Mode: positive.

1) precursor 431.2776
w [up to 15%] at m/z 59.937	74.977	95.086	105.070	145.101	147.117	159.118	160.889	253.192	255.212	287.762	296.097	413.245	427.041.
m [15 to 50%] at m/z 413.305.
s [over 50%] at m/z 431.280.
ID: Low-mass fragments fit 159.118 C12H15+, 147.117 C11H15+, 145.101 C11H13+, 105.070 C8H9+, 95.086 C7H11+. RT 304 s.

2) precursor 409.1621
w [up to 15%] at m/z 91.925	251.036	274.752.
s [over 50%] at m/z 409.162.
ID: Best ion formula, uncertain: C22H26NaO6+. This scan alone may not settle the call. RT 304 s.

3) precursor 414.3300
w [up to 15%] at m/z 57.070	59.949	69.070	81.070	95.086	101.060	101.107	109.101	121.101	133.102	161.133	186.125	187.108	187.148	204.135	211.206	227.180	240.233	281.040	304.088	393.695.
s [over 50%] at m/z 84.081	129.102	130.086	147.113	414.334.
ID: Low-mass fragments fit 147.113 C6H15N2O2+, 130.086 C6H12NO2+, 109.101 C8H13+, 101.107 C5H13N2+, 95.086 C7H11+, 84.081 C5H10N+, 81.070 C6H9+. RT 314 s.

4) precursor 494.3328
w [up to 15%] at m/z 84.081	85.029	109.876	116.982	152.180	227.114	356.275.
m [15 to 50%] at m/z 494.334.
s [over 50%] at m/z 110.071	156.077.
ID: Tentatively CCCCCCCCCCCCCC(=O)NCC(=O)NC(C)C(=O)NC(Cc1cnc[nH]1)C(=O)O or a related isomer (C25H43N5O5, [M+H]+). This scan alone may not settle the call. RT 317 s.
Annotated peaks: 494.334 = C25H44N5O5+ (precursor); 227.114 = C9H15N4O3+; 156.077 = C6H10N3O2+; 110.071 = C5H8N3+
Candidates for C25H43N5O5 [M+H]+, with the chance of each: CCCCCCCCCCCCCC(=O)NCC(=O)NC(C)C(=O)NC(Cc1cnc[nH]1)C(=O)O (0.58); none of these (0.42)

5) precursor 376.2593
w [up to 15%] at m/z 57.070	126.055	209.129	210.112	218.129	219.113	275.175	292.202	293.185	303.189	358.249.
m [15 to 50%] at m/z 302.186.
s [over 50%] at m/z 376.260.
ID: [M+H]+ of C21H33N3O3, probably CC(C)(C)C(=O)Nc1cc(NC(=O)C(C)(C)C)cc(NC(=O)C(C)(C)C)c1. RT 319 s.
Annotated peaks: 376.260 = C21H34N3O3+ (precursor); 358.249 = C21H32N3O2+ (H2O lost); 302.186 = C17H24N3O2+ (C4H10O lost); 293.185 = C16H25N2O3+ (C5H9N lost); 292.202 = C16H26N3O2+ (*Nc1cc(NC(=O)C(C)(C)C)cc(NC(=O)C(C)(C)C)c1); 275.175 = C16H23N2O2+ (*c1cc(NC(=O)C(C)(C)C)cc(NC(=O)C(C)(C)C)c1); 219.113 = C12H15N2O2+ (C9H19NO lost); 218.129 = C12H16N3O+ (C9H18O2 lost); 210.112 = C11H16NO3+ (C10H18N2 lost); 209.129 = C11H17N2O2+ (C10H17NO lost); 126.055 = C6H8NO2+; 57.070 = C4H9+ (*C(C)(C)C)
Candidates for C21H33N3O3 [M+H]+, with the chance of each: CC(C)(C)C(=O)Nc1cc(NC(=O)C(C)(C)C)cc(NC(=O)C(C)(C)C)c1 (0.74); none of these (0.26)

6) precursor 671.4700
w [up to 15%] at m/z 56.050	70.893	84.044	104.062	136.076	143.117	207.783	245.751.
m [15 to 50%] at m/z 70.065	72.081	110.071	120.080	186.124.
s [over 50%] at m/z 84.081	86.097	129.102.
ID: Low-mass fragments fit 136.076 C8H10NO+, 120.080 C8H10N+, 110.071 C5H8N3+, 86.097 C5H12N+, 84.081 C5H10N+, 84.044 C4H6NO+, 72.081 C4H10N+, 70.065 C4H8N+. Formula candidates: C33H63N6O8+ (score 0.18, explains 90%). RT 319 s.

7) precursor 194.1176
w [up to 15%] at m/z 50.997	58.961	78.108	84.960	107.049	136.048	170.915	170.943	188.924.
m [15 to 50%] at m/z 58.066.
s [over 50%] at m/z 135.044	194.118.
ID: Tentatively (4-carboxyphenyl)methyl-trimethylazanium, C[N+](C)(C)Cc1ccc(C(=O)O)cc1 (C11H16NO2, [M]+). RT 320 s.
Annotated peaks: 194.118 = C11H16NO2+ (precursor); 135.044 = C8H7O2+ (C3H9N lost); 107.049 = C7H7O+ (C4H9NO lost); 58.066 = C3H8N+ (C8H8O2 lost)
Candidates for C11H16NO2 [M]+, with the chance of each: (4-carboxyphenyl)methyl-trimethylazanium, C[N+](C)(C)Cc1ccc(C(=O)O)cc1 (0.56); (3-carboxyphenyl)methyl-trimethylazanium, C[N+](C)(C)Cc1cccc(C(=O)O)c1 (0.06); none of these (0.38)

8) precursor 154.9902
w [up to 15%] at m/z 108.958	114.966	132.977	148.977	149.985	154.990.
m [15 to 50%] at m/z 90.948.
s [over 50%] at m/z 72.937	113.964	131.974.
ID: Reads as inorganic or metal-containing ion. RT 322 s.

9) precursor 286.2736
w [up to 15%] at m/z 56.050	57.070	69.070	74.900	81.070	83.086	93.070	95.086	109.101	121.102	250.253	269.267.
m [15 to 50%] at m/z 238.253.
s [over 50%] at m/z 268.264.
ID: Likely formula C17H35NO2 ([M+H]+, ion C17H36NO2+). Class: Organooxygen compounds. RT 330 s.
Annotated peaks: 268.264 = C17H34NO+ (H2O lost); 250.253 = C17H32N+ (2 H2O lost); 238.253 = C16H32N+ (CH4O2 lost); 95.086 = C7H11+ (C10H25NO2 lost); 93.070 = C7H9+ (C10H27NO2 lost); 83.086 = C6H11+; 81.070 = C6H9+; 69.070 = C5H9+; 57.070 = C4H9+

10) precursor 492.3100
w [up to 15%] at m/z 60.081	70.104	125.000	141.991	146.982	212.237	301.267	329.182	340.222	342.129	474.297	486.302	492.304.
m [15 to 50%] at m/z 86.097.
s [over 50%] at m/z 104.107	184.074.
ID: Tentatively the lipid LPC 16:2 (C24H46NO7P, [M+H]+). RT 331 s.
Annotated peaks: 492.304 = C24H47NO7P+ (precursor); 184.074 = C5H15NO4P+; 125.000 = C2H6O4P+; 104.107 = C5H14NO+; 86.097 = C5H12N+

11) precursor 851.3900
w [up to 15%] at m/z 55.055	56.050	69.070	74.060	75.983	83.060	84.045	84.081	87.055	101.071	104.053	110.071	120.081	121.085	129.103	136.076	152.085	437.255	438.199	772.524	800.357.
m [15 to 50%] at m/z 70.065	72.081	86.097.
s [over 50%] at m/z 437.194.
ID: Low-mass fragments fit 136.076 C8H10NO+, 120.081 C8H10N+, 110.071 C5H8N3+, 86.097 C5H12N+, 84.081 C5H10N+, 84.045 C4H6NO+, 74.060 C3H8NO+, 72.081 C4H10N+, 70.065 C4H8N+. RT 333 s.

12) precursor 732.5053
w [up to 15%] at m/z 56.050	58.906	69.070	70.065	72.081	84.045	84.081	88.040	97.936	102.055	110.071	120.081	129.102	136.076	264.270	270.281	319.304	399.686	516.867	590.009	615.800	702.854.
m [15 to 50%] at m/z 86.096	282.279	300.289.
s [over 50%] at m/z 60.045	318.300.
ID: Low-mass fragments fit 86.096 C5H12N+, 84.081 C5H10N+, 84.045 C4H6NO+, 72.081 C4H10N+, 70.065 C4H8N+, 60.045 C2H6NO+. RT 335 s.

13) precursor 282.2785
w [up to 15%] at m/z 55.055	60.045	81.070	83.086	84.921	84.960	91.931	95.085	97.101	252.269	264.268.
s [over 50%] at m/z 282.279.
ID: Tentatively the lipid SPB 18:1;O2 (C18H37NO2, [M+H-H2O]+). RT 336 s.
Annotated peaks: 282.279 = C18H36NO+ (precursor); 264.268 = C18H34N+ (H2O lost); 252.269 = C17H34N+ (CH2O lost); 97.101 = C7H13+ (C11H23NO lost); 95.085 = C7H11+ (C11H25NO lost); 83.086 = C6H11+ (C12H25NO lost); 81.070 = C6H9+; 60.045 = C2H6NO+; 55.055 = C4H7+

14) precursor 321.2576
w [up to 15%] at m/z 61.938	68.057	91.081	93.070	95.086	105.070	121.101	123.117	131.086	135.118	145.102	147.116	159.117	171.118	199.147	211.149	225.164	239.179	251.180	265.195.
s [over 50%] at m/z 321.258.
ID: Best ion formula, uncertain: C24H33+. RT 339 s.
Annotated peaks: 321.258 = C24H33+ (precursor); 265.195 = C20H25+ (C4H8 lost); 251.180 = C19H23+ (C5H10 lost); 239.179 = C18H23+ (C6H10 lost); 225.164 = C17H21+ (C7H12 lost); 211.149 = C16H19+ (C8H14 lost); 159.117 = C12H15+ (C12H18 lost); 147.116 = C11H15+ (C13H18 lost); 145.102 = C11H13+ (C13H20 lost); 135.118 = C10H15+ (C14H18 lost); 131.086 = C10H11+ (C14H22 lost); 123.117 = C9H15+ (C15H18 lost); 121.101 = C9H13+; 105.070 = C8H9+; 95.086 = C7H11+; 93.070 = C7H9+
Candidates for C24H36O2 [M+H-2H2O]+, with the chance of each: CC12CCC(O)CC1=CC(O)C1C2CCC2(C)C(C3=CCCC3)CCC12 (0.27); CC12CCC(C3=CCCC3)CC1=CC(O)C1C2CCC2(C)C(O)CCC12 (0.08); none of these (0.65)

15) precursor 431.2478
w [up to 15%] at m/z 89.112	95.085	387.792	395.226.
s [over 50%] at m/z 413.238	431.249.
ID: Best ion formula, uncertain: C28H32FN2O+. This scan alone may not settle the call. RT 340 s.
Annotated peaks: 431.249 = C28H32FN2O+ (precursor); 413.238 = C28H30FN2+ (H2O lost); 395.226 = C28H29NO+•; 95.085 = C7H11+

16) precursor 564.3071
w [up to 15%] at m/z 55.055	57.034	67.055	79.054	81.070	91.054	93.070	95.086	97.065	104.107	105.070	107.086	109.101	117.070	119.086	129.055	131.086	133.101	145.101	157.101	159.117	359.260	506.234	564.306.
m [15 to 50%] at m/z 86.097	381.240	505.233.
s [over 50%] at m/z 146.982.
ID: Probably LPC 20:5, C28H48NO7P, as [M+Na]+. RT 340 s.
Annotated peaks: 564.306 = C28H48NNaO7P+ (precursor); 505.233 = C25H39NaO7P+ (C3H9N lost); 359.260 = C23H35O3+; 146.982 = C2H5NaO4P+; 131.086 = C10H11+; 129.055 = C6H9O3+; 119.086 = C9H11+; 117.070 = C9H9+; 107.086 = C8H11+; 105.070 = C8H9+; 104.107 = C5H14NO+; 95.086 = C7H11+; 93.070 = C7H9+; 91.054 = C7H7+; 86.097 = C5H12N+; 81.070 = C6H9+; 79.054 = C6H7+; 67.055 = C5H7+

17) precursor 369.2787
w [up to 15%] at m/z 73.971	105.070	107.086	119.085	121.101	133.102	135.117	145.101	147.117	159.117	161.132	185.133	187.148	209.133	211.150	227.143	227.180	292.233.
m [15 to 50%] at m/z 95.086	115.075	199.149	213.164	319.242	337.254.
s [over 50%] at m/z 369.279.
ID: Likely formula C25H40O4 ([M+H-2H2O]+, ion C25H37O2+). RT 342 s.
Annotated peaks: 369.279 = C25H37O2+ (precursor); 337.254 = C24H33O+ (CH4O lost); 319.242 = C24H31+ (CH6O2 lost); 227.180 = C17H23+ (C8H14O2 lost); 227.143 = C16H19O+ (C9H18O lost); 213.164 = C16H21+ (C9H16O2 lost); 209.133 = C16H17+ (C9H20O2 lost); 199.149 = C15H19+ (C10H18O2 lost); 187.148 = C14H19+ (C11H18O2 lost); 185.133 = C14H17+ (C11H20O2 lost); 161.132 = C12H17+; 159.117 = C12H15+; 147.117 = C11H15+; 145.101 = C11H13+; 135.117 = C10H15+; 133.102 = C10H13+; 121.101 = C9H13+; 119.085 = C9H11+; 115.075 = C6H11O2+; 107.086 = C8H11+; 105.070 = C8H9+; 95.086 = C7H11+

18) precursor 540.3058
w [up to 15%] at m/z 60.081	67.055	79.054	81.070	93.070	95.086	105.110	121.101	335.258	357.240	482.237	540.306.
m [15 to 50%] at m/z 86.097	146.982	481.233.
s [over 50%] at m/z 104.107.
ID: Likely formula C26H48NO7P ([M+Na]+, ion C26H48NNaO7P+). RT 343 s.
Annotated peaks: 540.306 = C26H48NNaO7P+ (precursor); 481.233 = C23H39NaO7P+ (C3H9N lost); 146.982 = C2H5NaO4P+; 104.107 = C5H14NO+; 86.097 = C5H12N+

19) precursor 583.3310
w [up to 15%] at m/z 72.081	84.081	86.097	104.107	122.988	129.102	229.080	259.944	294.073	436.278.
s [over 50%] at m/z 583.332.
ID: Low-mass fragments fit 104.107 C5H14NO+, 86.097 C5H12N+, 84.081 C5H10N+, 72.081 C4H10N+. RT 344 s.

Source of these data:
Source: Mus musculus
MS platform: Q Exactive
Sample: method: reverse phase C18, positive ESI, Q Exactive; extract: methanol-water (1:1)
Study: ABX 3D Mouse Plates 1-16
Tags: 3DMouse
MassIVE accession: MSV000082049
